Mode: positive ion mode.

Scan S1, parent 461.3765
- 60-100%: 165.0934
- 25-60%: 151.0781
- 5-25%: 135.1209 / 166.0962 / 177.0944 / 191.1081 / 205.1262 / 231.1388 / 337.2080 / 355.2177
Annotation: No annotation. Elutes at 6.9 min.

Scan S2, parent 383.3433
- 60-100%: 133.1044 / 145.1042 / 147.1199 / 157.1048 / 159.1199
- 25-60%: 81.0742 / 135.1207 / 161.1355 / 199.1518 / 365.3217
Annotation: Ion formula probably C26H43N2+. This spectrum alone may not be enough to confirm it. Some main peaks are unassigned, so the spectrum may be mixed. Elutes at 6.7 min.

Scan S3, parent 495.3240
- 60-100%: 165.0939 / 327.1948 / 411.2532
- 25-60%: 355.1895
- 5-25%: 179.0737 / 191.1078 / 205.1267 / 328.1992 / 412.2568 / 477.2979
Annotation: No annotation. Elutes at 6.5 min.

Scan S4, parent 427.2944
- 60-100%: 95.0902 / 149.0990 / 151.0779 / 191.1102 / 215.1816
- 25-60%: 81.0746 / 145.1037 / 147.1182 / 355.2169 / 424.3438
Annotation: Low-mass fragments fit 147.1182 C11H15+. Elutes at 6.8 min.

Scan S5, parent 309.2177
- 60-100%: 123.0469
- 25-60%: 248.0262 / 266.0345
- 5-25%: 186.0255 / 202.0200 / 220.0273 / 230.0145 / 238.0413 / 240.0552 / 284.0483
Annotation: Likely calcium adduct ion: CaC11H33N4O3+. (p = 0.54). Elutes at 6.3 min.

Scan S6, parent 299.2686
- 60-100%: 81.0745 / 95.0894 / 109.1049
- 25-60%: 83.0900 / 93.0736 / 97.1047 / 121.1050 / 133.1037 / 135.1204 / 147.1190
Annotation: No annotation. Elutes at 6.8 min.

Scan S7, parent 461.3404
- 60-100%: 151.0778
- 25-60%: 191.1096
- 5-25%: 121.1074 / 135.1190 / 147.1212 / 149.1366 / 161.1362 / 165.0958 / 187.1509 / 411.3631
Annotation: Low-mass fragments fit 135.1190 C10H15+. Elutes at 6.7 min.

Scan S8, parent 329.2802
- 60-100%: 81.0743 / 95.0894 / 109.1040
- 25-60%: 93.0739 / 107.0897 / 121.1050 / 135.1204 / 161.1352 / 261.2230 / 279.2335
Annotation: Not annotated. Elutes at 6.6 min.

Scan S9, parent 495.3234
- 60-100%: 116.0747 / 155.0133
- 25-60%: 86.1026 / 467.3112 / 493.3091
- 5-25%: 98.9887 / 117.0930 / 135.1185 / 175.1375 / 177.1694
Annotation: Low-mass fragments fit 135.1185 C10H15+, 117.0930 C6H13O2+. Elutes at 7.2 min.

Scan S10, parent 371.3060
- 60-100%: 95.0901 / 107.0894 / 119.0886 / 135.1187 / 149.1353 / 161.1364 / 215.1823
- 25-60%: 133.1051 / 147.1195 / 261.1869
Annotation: Low-mass fragments fit 135.1187 C10H15+. Elutes at 7.1 min.

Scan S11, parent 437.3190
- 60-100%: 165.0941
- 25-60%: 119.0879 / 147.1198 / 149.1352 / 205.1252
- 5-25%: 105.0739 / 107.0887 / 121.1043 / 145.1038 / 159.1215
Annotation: Unassigned. Elutes at 6.5 min.

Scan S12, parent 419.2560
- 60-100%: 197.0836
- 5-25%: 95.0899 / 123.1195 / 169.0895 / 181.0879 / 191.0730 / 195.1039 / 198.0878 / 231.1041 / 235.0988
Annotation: Tentative formulas, best first: C23H35N2O5+ (score 0.18, explains 70%). Elutes at 7.0 min.

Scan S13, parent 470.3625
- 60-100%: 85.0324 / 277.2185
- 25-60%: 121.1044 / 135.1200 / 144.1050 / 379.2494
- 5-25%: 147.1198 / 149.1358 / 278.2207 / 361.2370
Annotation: Unknown. Elutes at 6.2 min.

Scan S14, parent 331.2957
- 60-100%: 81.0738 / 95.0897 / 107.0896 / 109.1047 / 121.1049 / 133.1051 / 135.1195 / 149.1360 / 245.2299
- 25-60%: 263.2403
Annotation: Not annotated. Elutes at 6.4 min.

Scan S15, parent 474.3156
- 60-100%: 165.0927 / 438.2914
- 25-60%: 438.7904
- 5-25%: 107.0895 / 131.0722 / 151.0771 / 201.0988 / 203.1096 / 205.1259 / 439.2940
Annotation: Unknown. Elutes at 7.1 min.

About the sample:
Organism: Mus musculus
MS platform: impact
Study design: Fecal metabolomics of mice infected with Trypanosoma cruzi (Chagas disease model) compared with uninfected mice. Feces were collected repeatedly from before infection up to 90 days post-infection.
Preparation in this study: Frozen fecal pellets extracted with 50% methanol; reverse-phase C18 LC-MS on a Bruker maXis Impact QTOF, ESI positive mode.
Time: day 7 post-infection
Treatment: Trypanosoma cruzi infection (CL+Luc)
Method: LC-MS C18 positive ESI, maXis Impact
Health: Chagas disease (infected)
Material: feces
Extract: 50% methanol
Infection phase: post
Latitude and longitude as deposited: 32.84 N, 117.26 W
Tags: Chagas, fecal, Trypanosoma cruzi
Repository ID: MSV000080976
